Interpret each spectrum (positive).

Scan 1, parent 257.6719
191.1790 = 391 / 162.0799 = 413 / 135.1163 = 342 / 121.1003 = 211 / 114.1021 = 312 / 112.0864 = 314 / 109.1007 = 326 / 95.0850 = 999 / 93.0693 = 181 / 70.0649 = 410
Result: No annotation. Eluted at 7.8 min.

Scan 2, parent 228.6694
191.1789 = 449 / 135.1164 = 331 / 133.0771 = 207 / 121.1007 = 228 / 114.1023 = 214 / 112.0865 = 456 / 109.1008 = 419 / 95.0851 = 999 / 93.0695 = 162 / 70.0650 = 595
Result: No confident match or formula. Eluted at 7.8 min.

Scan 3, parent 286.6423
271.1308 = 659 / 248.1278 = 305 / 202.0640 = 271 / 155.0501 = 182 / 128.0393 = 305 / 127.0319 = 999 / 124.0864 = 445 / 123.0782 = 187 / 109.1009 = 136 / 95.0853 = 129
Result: No confident match or formula. Eluted at 7.8 min.

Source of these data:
Species: Dactylospongia (sponge)
Sample metadata: extract: dichloromethane-methanol (1:1); method: C18 reversed phase, positive ESI, Bruker ImpactII Qq-TOF; setting: Solomon Islands; material: frozen sponge tissue
Study: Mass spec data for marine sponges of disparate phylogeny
